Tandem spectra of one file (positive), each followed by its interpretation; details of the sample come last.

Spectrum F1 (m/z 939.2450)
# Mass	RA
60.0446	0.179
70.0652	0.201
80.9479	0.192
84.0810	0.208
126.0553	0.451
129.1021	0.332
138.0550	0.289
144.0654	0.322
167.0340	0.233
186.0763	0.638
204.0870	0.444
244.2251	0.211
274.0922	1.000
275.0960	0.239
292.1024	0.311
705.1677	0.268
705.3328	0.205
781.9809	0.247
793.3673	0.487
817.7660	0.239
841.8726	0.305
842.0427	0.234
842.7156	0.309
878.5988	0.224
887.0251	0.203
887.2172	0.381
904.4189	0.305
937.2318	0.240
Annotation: Small ions: 144.0654 C6H10NO3+, 138.0550 C7H8NO2+, 129.1021 C6H13N2O+, 126.0553 C6H8NO2+, 84.0810 C5H10N+, 70.0652 C4H8N+, 60.0446 C2H6NO+. No formula scored well. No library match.

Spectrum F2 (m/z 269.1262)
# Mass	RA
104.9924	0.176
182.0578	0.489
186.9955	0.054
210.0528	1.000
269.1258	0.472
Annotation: Best ion formula, uncertain: C14H18N2NaO2+. Estimated probability 0.68.
Peaks:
  182.0578: C10H9NNaO+
  210.0528: C11H9NNaO2+
  269.1258: C14H18N2NaO2+ precursor

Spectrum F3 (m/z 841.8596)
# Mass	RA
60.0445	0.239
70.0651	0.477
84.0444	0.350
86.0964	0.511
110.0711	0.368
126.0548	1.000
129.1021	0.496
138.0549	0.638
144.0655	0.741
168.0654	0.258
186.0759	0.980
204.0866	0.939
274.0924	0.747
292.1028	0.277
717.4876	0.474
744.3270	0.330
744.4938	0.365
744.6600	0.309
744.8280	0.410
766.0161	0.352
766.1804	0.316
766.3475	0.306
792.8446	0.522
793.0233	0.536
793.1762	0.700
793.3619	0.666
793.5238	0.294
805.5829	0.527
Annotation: Small ions: 168.0654 C8H10NO3+, 144.0655 C6H10NO3+, 138.0549 C7H8NO2+, 129.1021 C6H13N2O+, 126.0548 C6H8NO2+, 110.0711 C5H8N3+, 86.0964 C5H12N+, 84.0444 C4H6NO+, 70.0651 C4H8N+, 60.0445 C2H6NO+. No formula scored well. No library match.

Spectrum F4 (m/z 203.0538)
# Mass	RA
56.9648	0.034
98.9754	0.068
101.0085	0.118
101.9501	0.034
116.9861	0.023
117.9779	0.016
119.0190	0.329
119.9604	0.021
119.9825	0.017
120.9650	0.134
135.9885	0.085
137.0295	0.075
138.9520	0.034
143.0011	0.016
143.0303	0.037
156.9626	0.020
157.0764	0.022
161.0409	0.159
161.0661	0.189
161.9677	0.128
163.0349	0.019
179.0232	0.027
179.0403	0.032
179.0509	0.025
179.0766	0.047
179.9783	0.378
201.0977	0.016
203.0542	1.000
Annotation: The ion is C7H8N4NaO2+. Another ion of the same compound would help confirm this. Some main peaks are unassigned, so the spectrum may be mixed.

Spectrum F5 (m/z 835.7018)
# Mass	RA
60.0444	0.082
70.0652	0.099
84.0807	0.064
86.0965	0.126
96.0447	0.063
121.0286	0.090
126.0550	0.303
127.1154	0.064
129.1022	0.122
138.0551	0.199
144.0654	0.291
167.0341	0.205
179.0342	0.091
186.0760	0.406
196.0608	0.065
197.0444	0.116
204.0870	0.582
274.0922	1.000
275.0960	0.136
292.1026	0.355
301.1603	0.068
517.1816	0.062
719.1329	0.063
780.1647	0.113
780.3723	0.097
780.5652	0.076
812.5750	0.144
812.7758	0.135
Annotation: Small ions: 144.0654 C6H10NO3+, 138.0551 C7H8NO2+, 129.1022 C6H13N2O+, 126.0550 C6H8NO2+, 96.0447 C5H6NO+, 86.0965 C5H12N+, 84.0807 C5H10N+, 70.0652 C4H8N+, 60.0444 C2H6NO+. No formula scored well. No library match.

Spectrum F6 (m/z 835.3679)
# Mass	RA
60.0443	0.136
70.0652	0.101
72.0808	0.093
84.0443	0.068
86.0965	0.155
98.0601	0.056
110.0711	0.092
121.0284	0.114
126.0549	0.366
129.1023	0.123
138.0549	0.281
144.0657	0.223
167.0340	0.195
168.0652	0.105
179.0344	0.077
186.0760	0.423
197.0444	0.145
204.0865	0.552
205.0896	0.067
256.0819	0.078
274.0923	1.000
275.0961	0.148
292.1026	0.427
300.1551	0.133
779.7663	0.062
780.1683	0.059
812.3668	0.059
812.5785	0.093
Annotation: Small ions: 168.0652 C8H10NO3+, 144.0657 C6H10NO3+, 138.0549 C7H8NO2+, 129.1023 C6H13N2O+, 126.0549 C6H8NO2+, 110.0711 C5H8N3+, 98.0601 C5H8NO+, 86.0965 C5H12N+, 84.0443 C4H6NO+, 72.0808 C4H10N+, 70.0652 C4H8N+, 60.0443 C2H6NO+. No formula scored well. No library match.

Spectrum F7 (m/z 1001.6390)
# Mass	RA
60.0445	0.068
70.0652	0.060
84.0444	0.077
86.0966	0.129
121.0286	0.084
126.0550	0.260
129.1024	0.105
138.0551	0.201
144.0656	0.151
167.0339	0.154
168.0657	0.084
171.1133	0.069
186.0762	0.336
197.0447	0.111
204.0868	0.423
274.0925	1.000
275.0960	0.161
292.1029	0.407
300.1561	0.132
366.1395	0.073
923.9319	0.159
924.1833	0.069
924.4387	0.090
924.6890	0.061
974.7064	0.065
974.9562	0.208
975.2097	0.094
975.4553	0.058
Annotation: Small ions: 171.1133 C8H15N2O2+, 168.0657 C8H10NO3+, 144.0656 C6H10NO3+, 138.0551 C7H8NO2+, 129.1024 C6H13N2O+, 126.0550 C6H8NO2+, 86.0966 C5H12N+, 84.0444 C4H6NO+, 70.0652 C4H8N+, 60.0445 C2H6NO+. No formula scored well. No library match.

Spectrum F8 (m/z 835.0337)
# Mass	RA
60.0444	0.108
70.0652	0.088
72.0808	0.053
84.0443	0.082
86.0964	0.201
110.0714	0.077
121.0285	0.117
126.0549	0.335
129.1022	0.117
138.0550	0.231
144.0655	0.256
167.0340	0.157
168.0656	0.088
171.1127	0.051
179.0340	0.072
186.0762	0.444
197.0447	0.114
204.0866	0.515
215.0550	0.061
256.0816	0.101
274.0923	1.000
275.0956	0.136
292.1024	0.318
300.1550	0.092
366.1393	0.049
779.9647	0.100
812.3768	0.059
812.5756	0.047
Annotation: Small ions: 171.1127 C8H15N2O2+, 168.0656 C8H10NO3+, 144.0655 C6H10NO3+, 138.0550 C7H8NO2+, 129.1022 C6H13N2O+, 126.0549 C6H8NO2+, 110.0714 C5H8N3+, 86.0964 C5H12N+, 84.0443 C4H6NO+, 72.0808 C4H10N+, 70.0652 C4H8N+, 60.0444 C2H6NO+. No formula scored well. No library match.

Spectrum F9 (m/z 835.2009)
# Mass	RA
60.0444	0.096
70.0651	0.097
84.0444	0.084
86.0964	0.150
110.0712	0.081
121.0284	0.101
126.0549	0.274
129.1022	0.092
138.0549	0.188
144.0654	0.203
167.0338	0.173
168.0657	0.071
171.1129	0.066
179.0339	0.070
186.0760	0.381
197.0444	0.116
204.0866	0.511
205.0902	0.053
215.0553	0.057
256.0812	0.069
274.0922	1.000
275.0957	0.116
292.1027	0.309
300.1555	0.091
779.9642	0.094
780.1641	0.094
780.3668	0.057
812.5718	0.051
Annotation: Small ions: 171.1129 C8H15N2O2+, 168.0657 C8H10NO3+, 144.0654 C6H10NO3+, 138.0549 C7H8NO2+, 129.1022 C6H13N2O+, 126.0549 C6H8NO2+, 110.0712 C5H8N3+, 86.0964 C5H12N+, 84.0444 C4H6NO+, 70.0651 C4H8N+, 60.0444 C2H6NO+. No formula scored well. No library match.

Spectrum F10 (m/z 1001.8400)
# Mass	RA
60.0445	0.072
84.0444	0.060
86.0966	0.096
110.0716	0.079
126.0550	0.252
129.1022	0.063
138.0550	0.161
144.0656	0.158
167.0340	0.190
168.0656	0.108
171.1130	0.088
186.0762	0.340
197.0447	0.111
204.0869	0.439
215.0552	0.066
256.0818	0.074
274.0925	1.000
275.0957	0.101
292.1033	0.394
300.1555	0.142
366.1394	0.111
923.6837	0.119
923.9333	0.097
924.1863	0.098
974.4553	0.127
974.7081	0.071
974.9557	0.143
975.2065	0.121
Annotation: Small ions: 171.1130 C8H15N2O2+, 168.0656 C8H10NO3+, 144.0656 C6H10NO3+, 138.0550 C7H8NO2+, 129.1022 C6H13N2O+, 126.0550 C6H8NO2+, 110.0716 C5H8N3+, 86.0966 C5H12N+, 84.0444 C4H6NO+, 60.0445 C2H6NO+. No formula scored well. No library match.

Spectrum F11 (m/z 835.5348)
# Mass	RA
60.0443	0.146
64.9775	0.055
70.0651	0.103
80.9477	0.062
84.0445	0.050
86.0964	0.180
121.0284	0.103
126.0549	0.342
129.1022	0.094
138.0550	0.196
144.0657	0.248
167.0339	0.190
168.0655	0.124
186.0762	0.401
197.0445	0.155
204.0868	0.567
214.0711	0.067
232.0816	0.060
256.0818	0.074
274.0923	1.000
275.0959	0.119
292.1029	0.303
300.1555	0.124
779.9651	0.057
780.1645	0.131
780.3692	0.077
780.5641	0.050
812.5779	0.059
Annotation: Small ions: 168.0655 C8H10NO3+, 144.0657 C6H10NO3+, 138.0550 C7H8NO2+, 129.1022 C6H13N2O+, 126.0549 C6H8NO2+, 86.0964 C5H12N+, 84.0445 C4H6NO+, 70.0651 C4H8N+, 60.0443 C2H6NO+. No formula scored well. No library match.

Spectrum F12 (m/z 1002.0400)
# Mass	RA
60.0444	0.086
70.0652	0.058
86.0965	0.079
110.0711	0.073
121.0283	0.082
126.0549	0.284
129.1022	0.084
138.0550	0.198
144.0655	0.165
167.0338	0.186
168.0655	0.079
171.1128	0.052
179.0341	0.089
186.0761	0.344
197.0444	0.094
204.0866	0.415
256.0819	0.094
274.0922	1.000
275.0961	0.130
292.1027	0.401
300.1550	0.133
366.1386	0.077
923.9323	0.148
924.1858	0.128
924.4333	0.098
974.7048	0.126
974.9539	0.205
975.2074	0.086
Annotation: Small ions: 171.1128 C8H15N2O2+, 168.0655 C8H10NO3+, 144.0655 C6H10NO3+, 138.0550 C7H8NO2+, 129.1022 C6H13N2O+, 126.0549 C6H8NO2+, 110.0711 C5H8N3+, 86.0965 C5H12N+, 70.0652 C4H8N+, 60.0444 C2H6NO+. No formula scored well. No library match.

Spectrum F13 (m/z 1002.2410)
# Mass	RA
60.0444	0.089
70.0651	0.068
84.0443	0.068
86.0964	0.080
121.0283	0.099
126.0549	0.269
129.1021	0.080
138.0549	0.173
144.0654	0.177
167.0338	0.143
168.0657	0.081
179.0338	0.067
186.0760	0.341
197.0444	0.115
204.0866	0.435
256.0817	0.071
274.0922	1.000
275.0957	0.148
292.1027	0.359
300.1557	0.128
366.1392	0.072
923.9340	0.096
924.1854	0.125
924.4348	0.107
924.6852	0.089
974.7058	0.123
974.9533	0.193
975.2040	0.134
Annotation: Small ions: 168.0657 C8H10NO3+, 144.0654 C6H10NO3+, 138.0549 C7H8NO2+, 129.1021 C6H13N2O+, 126.0549 C6H8NO2+, 86.0964 C5H12N+, 84.0443 C4H6NO+, 70.0651 C4H8N+, 60.0444 C2H6NO+. No formula scored well. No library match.

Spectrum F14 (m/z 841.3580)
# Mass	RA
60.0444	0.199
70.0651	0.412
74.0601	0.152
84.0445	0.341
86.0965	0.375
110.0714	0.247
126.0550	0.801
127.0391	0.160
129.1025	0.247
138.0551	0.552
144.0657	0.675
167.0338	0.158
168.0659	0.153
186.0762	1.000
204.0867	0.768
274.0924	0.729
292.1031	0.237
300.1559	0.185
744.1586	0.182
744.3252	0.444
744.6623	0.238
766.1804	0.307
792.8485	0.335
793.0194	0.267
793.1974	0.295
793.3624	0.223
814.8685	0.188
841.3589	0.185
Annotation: Small ions: 168.0659 C8H10NO3+, 144.0657 C6H10NO3+, 138.0551 C7H8NO2+, 129.1025 C6H13N2O+, 127.0391 C6H7O3+, 126.0550 C6H8NO2+, 110.0714 C5H8N3+, 86.0965 C5H12N+, 84.0445 C4H6NO+, 74.0601 C3H8NO+, 70.0651 C4H8N+, 60.0444 C2H6NO+. No formula scored well. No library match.

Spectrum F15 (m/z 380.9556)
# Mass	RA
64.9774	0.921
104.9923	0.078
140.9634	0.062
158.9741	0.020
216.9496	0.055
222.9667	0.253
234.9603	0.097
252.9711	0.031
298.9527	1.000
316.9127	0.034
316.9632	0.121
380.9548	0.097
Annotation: Likely inorganic or metal-containing ion. Estimated probability 0.80.
